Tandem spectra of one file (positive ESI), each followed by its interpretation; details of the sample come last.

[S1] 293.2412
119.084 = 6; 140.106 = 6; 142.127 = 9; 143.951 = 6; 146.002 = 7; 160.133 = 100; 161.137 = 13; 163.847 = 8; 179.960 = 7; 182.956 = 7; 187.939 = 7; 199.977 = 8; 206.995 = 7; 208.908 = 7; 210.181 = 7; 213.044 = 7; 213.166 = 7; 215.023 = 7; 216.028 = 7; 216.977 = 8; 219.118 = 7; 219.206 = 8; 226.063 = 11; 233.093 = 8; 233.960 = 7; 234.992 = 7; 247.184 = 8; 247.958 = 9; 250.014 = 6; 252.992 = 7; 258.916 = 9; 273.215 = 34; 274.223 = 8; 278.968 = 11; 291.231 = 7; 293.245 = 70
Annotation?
Tentatively Edetol, CC(O)CN(CCN(CC(C)O)CC(C)O)CC(C)O (C14H32N2O4, [M+H]+). Confidence 0.62. RT = 67 s.
Structure candidates for C14H32N2O4 [M+H]+, most likely first: Edetol, CC(O)CN(CCN(CC(C)O)CC(C)O)CC(C)O (0.62) | OCCCN(CCCO)CCN(CCCO)CCCO (0.05) | none of these (0.33)
Peak formulas, by exact mass: 119.084: C9H11+ | 140.106: C8H14NO+ | 160.133: C8H18NO2+ | 219.206: C11H27N2O2+ (C3H6O2 lost) | 293.245: C14H33N2O4+ precursor

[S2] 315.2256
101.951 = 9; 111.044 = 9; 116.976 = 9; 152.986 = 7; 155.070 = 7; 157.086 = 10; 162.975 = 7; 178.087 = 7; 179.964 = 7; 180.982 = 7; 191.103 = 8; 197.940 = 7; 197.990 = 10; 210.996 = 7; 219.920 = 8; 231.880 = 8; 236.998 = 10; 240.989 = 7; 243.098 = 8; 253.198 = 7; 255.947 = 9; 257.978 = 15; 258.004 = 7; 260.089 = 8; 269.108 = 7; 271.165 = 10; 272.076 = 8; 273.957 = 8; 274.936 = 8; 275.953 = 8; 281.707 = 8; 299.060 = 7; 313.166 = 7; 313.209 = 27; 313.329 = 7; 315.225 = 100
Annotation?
Ion formula probably C14H32N2NaO4+. This ion alone may not settle the call. RT = 131 s

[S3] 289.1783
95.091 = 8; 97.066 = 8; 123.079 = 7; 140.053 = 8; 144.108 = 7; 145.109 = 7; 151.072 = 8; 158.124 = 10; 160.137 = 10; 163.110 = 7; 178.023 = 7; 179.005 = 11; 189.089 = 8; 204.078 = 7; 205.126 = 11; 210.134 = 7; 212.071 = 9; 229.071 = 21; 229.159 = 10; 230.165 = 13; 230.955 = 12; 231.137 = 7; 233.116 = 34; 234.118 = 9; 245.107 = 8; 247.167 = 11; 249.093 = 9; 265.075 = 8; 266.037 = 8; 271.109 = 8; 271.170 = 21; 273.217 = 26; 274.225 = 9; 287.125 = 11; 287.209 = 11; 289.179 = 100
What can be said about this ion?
Ion formula probably C18H25O3+. This scan alone may not settle the call. RT = 173 s

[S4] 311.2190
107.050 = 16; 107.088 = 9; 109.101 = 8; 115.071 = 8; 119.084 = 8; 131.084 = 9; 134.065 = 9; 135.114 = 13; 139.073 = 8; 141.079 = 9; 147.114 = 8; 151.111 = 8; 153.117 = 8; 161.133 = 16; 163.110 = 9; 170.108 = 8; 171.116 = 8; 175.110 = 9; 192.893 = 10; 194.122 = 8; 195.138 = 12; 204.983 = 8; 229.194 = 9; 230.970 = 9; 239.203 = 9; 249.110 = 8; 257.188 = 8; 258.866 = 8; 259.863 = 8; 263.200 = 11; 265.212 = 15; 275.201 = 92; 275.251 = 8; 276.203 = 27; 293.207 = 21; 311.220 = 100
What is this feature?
Ion formula probably C18H31O4+. This scan alone may not settle the call. Confidence 0.52. RT = 219 s.
Peak formulas, by exact mass: 107.050: C7H7O+ | 109.101: C8H13+ | 119.084: C9H11+ | 131.084: C10H11+ | 151.111: C10H15O+ | 161.133: C12H17+ | 163.110: C11H15O+ | 171.116: C13H15+ | 195.138: C12H19O2+ | 229.194: C17H25+ (CH6O4 lost) | 239.203: C15H27O2+ (C3H4O2 lost) | 257.188: C18H25O+ (3 H2O lost) | 263.200: C17H27O2+ (CH4O2 lost) | 275.201: C18H27O2+ (2 H2O lost) | 311.220: C18H31O4+ precursor

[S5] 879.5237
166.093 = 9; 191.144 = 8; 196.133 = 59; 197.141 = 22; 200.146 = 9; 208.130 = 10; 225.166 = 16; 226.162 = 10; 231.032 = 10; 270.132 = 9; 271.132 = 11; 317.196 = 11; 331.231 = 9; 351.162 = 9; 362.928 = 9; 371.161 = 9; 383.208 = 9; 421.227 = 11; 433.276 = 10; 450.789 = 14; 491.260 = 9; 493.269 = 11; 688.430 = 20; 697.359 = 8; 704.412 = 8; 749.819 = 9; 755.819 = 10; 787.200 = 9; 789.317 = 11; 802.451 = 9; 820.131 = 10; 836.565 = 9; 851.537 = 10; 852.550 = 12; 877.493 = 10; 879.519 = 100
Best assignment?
Ion formula probably C47H71N6O10+. Confidence 0.64. RT = 313 s.
Structure candidates for C47H70N6O10 [M+H]+, most likely first: dolastatin 16, CC1OC(=O)C(C)C(C(C)C)NC(=O)C2CCCN2C(=O)C(C(C)Cc2ccccc2)NC(=O)C2CCCN2C(=O)C(C(C)C)N(C)C(=O)C(C(C)C)OC(=O)C2CCCN2C1=O (0.45) | none of these (0.55)
Peak formulas, by exact mass: 191.144: C13H19O+ | 196.133: C11H18NO2+ | 208.130: C7H18N3O4+ | 331.231: C15H31N4O4+ | 697.359: C35H49N6O9+ | 851.537: C46H71N6O9+ (CO lost) | 879.519: C47H71N6O10+ precursor

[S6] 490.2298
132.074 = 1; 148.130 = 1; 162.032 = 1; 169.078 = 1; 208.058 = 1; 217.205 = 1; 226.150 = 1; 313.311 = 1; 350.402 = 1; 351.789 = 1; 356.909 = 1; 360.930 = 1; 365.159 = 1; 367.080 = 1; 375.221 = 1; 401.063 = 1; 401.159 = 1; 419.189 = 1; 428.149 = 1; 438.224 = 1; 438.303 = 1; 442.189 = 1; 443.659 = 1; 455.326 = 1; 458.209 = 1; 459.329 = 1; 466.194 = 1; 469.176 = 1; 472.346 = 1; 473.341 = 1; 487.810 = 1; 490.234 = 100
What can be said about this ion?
Ion formula probably C25H38ClNNaO5+. This ion alone may not settle the call. RT = 364 s

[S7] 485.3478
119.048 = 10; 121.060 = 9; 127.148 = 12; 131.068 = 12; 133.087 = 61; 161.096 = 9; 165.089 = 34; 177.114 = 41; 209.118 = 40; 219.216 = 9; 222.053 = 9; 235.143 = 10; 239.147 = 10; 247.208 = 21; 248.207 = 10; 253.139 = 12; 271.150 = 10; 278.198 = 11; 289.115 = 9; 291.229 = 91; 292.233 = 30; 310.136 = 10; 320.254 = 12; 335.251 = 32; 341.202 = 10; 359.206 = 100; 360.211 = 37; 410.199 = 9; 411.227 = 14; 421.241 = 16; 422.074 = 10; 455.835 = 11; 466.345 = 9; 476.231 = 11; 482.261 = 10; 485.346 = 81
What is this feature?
Ion formula probably C27H49O7+. Confidence 0.65. RT = 381 s.
Structure candidates for C27H48O7 [M+H]+, most likely first: CCCCCCCCCc1ccc(OCCOCCOCCOCCOCCOCCO)cc1 (0.38) | CCCCCCC(C)(C)c1ccc(OCCOCCOCCOCCOCCOCCO)cc1 (0.05) | CCCCCCCCCc1ccccc1OCCOCCOCCOCCOCCOCCO (0.04) | CCCCCC(C)(CC)c1ccc(OCCOCCOCCOCCOCCOCCO)cc1 (0.04) | none of these (0.49)
Peak formulas, by exact mass: 119.048: C8H7O+ | 127.148: C9H19+ | 161.096: C11H13O+ | 165.089: C10H13O2+ | 209.118: C12H17O3+ | 239.147: C10H23O6+ | 247.208: C17H27O+ | 291.229: C19H31O2+ | 359.206: C18H31O7+ | 485.346: C27H49O7+ precursor

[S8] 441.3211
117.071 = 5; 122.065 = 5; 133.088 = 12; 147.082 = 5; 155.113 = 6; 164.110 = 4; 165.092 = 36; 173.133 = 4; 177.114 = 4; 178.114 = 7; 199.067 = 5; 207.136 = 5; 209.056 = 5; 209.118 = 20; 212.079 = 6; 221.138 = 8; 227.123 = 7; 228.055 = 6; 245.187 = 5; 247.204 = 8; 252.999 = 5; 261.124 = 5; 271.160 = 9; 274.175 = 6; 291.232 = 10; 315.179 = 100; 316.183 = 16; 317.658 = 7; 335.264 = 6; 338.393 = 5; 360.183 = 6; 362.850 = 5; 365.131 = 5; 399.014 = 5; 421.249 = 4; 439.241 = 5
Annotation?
Ion C25H45O6+, likely [M+H]+ of C25H44O6; structure open. This scan alone may not settle the call. Confidence 0.79. RT = 384 s.
Structure candidates for C25H44O6 [M+H]+, most likely first: CCCCCCC(C)(C)c1ccc(OCCOCCOCCOCCOCCO)cc1 (0.24) | CCCCCCCCCc1ccc(OCCOCCOCCOCCOCCO)cc1 (0.13) | none of these (0.63)
Peak formulas, by exact mass: 117.071: C9H9+ | 147.082: C10H11O+ | 165.092: C10H13O2+ | 173.133: C13H17+ | 207.136: C13H19O2+ | 209.118: C12H17O3+ | 247.204: C17H27O+ | 291.232: C19H31O2+ | 315.179: C16H27O6+

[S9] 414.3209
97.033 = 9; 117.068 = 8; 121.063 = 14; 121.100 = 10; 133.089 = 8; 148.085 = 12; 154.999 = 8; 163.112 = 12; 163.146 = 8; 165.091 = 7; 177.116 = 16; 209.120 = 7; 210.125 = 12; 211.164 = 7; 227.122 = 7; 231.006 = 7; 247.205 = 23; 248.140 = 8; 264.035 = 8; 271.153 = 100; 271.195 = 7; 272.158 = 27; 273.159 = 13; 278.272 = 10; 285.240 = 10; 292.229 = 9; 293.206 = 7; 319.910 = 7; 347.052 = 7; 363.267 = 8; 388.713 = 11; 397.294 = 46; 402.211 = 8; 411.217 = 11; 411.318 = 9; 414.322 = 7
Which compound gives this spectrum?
Ion formula probably C23H44NO5+. Confidence 0.57. RT = 384 s.
Structure candidates for C23H40O5 [M+NH4]+, most likely first: nonoxynol 4, CCCCCCCCCc1ccc(OCCOCCOCCOCCO)cc1 (0.38) | CC(C)CCCCCCc1ccc(OCCOCCOCCOCCO)cc1 (0.07) | 2-[2-[2-[2-(2-nonylphenoxy)ethoxy]ethoxy]ethoxy]ethanol, CCCCCCCCCc1ccccc1OCCOCCOCCOCCO (0.04) | none of these (0.51)
Peak formulas, by exact mass: 117.068: C9H9+ | 121.100: C9H13+ | 163.112: C11H15O+ | 165.091: C10H13O2+ | 271.153: C14H23O5+ | 285.240: C17H33O3+ | 397.294: C23H41O5+ (NH3 lost) | 414.322: C23H44NO5+ precursor

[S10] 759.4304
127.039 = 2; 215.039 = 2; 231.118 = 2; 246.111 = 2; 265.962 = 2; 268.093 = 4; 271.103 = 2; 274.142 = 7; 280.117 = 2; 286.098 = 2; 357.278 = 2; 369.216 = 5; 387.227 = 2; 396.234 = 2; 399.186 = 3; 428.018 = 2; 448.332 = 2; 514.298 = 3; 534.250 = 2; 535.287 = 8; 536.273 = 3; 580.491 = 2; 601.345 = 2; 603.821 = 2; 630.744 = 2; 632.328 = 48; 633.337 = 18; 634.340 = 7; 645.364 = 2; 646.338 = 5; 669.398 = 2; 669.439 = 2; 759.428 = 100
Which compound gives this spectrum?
Ion C41H60N4NaO8+, likely [M+Na]+ of C41H60N4O8; structure open. Confidence 0.89. RT = 385 s.
Structure candidates for C41H60N4O8 [M+Na]+, most likely first: Tiahuramide A, C#CCCCC1OC(=O)C(C(C)CC)N(C)C(=O)C2CCCN2C(=O)C(Cc2ccccc2)OC(=O)C(C(C)C)N(C)C(=O)C(C(C)C)N=C(O)C1C (0.30) | hantupeptin A, C#CCCCC1OC(=O)C(C(C)C)N(C)C(=O)C2CCCN2C(=O)C(Cc2ccccc2)OC(=O)C(C(C)CC)N(C)C(=O)C(C(C)C)NC(=O)C1C (0.15) | Antanapeptin A, C#CCCCC1OC(=O)C(C(C)CC)N(C)C(=O)C2CCCN2C(=O)C(C(C)C)OC(=O)C(Cc2ccccc2)N(C)C(=O)C(C(C)C)NC(=O)C1C (0.05) | none of these (0.50)
Peak formulas, by exact mass: 127.039: C6H7O3+ | 759.428: C41H60N4NaO8+ precursor

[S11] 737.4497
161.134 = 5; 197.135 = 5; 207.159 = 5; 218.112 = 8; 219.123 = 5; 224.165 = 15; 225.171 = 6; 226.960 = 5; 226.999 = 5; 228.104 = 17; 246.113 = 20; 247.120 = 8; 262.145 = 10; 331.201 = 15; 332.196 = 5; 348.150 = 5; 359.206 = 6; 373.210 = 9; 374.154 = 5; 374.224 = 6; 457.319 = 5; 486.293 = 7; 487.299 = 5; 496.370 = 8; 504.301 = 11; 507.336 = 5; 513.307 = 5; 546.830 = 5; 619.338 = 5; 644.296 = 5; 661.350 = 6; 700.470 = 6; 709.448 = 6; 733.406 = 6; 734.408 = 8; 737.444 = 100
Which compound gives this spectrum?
Ion C41H61N4O8+, likely [M+H]+ of C41H60N4O8; structure open. Class: Peptidomimetics. This ion alone may not settle the call. Confidence 0.88. RT = 387 s.
Peak formulas, by exact mass: 161.134: C12H17+ | 218.112: C8H16N3O4+ | 224.165: C13H22NO2+ | 228.104: C14H14NO2+ | 246.113: C14H16NO3+ | 262.145: C15H20NO3+ | 331.201: C19H27N2O3+ | 332.196: C18H26N3O3+ | 348.150: C24H18N3+ | 374.224: C24H28N3O+ | 486.293: C27H40N3O5+ | 619.338: C36H47N2O7+ | 709.448: C40H61N4O7+ (CO lost) | 737.444: C41H61N4O8+ precursor

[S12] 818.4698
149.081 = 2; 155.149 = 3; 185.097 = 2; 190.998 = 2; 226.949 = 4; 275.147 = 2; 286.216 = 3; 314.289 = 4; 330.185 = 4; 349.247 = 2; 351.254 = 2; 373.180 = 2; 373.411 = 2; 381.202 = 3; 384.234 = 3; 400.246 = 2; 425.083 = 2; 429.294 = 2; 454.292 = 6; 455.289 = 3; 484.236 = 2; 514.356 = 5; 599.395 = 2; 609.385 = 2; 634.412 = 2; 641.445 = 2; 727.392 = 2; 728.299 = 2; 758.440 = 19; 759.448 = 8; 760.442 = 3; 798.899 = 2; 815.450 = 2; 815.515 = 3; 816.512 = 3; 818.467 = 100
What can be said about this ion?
Ion formula probably C43H65N5NaO9+. This ion alone may not settle the call. Confidence 0.72. RT = 420 s.
Peak formulas, by exact mass: 185.097: C13H13O+ | 314.289: C16H36N5O+ | 727.392: C41H56N2NaO8+ (C2H9N3O lost) | 758.440: C41H61N5NaO7+ (C2H4O2 lost) | 818.467: C43H65N5NaO9+ precursor

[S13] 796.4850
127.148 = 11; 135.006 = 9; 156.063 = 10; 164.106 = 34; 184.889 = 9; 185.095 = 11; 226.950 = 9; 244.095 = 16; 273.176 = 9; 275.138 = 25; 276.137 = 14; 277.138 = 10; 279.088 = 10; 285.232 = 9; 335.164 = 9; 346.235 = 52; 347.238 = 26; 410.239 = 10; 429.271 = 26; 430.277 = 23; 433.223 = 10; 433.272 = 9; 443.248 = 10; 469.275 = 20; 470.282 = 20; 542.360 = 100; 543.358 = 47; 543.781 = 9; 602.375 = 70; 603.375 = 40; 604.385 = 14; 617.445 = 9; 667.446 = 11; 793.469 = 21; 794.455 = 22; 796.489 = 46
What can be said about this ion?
Ion C43H66N5O9+, likely [M+H]+ of C43H65N5O9; structure open. Confidence 0.74. RT = 420 s.
Structure candidates for C43H65N5O9 [M+H]+, most likely first: Deoxy-Majusculamide D, CCCCC(C)CC(C)C(=O)N(C)C(Cc1ccc(OC)cc1)C(=O)NC(C(=O)N(C)C(C(=O)N1CCCC1C(=O)N1C(=O)C=CC1C)C(C)C)C(C)OC(C)=O (0.34) | none of these (0.66)
Peak formulas, by exact mass: 127.148: C9H19+ | 164.106: C10H14NO+ | 277.138: C11H21N2O6+ | 335.164: C22H23O3+ | 347.238: C25H31O+ | 667.446: C38H59N4O6+ | 796.489: C43H66N5O9+ precursor

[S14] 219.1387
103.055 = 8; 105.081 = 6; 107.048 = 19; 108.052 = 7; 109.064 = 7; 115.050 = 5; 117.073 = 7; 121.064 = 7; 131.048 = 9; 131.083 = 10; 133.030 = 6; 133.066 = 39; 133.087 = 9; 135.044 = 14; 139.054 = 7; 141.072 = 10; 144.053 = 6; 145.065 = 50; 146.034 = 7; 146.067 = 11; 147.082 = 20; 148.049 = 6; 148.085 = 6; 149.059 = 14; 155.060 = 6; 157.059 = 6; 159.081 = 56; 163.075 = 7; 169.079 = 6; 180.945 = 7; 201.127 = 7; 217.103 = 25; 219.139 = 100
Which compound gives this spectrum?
Ion formula probably C14H19O2+. Confidence 0.90. RT = 423 s.
Peak formulas, by exact mass: 103.055: C8H7+ | 107.048: C7H7O+ | 109.064: C7H9O+ | 121.064: C8H9O+ (C6H10O lost) | 131.048: C9H7O+ (C5H12O lost) | 133.030: C8H5O2+ (C6H14 lost) | 133.066: C9H9O+ (C5H10O lost) | 135.044: C8H7O2+ (C6H12 lost) | 139.054: C11H7+ (C3H12O2 lost) | 141.072: C11H9+ (C3H10O2 lost) | 145.065: C10H9O+ (C4H10O lost) | 147.082: C10H11O+ (C4H8O lost) | 149.059: C9H9O2+ (C5H10 lost) | 159.081: C11H11O+ (C3H8O lost) | 163.075: C10H11O2+ (C4H8 lost) | 201.127: C14H17O+ (H2O lost) | 219.139: C14H19O2+ precursor

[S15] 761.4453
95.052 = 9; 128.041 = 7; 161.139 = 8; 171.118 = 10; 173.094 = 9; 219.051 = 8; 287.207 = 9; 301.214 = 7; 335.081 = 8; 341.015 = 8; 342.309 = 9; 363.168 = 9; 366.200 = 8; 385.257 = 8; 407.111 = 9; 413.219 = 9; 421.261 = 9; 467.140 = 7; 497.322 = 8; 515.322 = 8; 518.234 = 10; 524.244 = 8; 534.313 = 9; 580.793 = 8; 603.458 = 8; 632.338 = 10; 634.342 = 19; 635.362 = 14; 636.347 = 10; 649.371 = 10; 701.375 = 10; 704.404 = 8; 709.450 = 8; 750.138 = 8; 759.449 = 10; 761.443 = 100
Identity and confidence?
Ion formula probably C41H62N4NaO8+. This ion alone may not settle the call. Confidence 0.67. RT = 435 s.
Peak formulas, by exact mass: 161.139: C6H17N4O+ | 171.118: C13H15+ | 524.244: C28H34N3O7+ | 701.375: C39H54N2NaO8+ (C2H8N2 lost) | 761.443: C41H62N4NaO8+ precursor

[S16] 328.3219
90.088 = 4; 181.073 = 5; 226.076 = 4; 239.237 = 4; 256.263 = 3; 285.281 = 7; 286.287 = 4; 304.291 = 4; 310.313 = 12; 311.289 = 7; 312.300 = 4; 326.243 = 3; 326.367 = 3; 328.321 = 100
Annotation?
Tentatively NAE 18:0, CCCCCCCCCCCCCCCCCC(=O)NCCO or a related isomer (C20H41NO2, [M+H]+). Confidence 0.61. RT = 467 s.
Peak formulas, by exact mass: 239.237: C16H31O+ (C4H11NO lost) | 256.263: C16H34NO+ (C4H8O lost) | 285.281: C18H37O2+ (C2H5N lost) | 310.313: C20H40NO+ (H2O lost) | 328.321: C20H42NO2+ precursor

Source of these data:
Sample origin: Cyanobacteria
MS platform: maXis
Preparation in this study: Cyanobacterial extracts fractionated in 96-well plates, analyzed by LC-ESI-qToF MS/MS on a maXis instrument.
Method: LC-ESI-qToF MS/MS, maXis
Study: Cyanobacteria
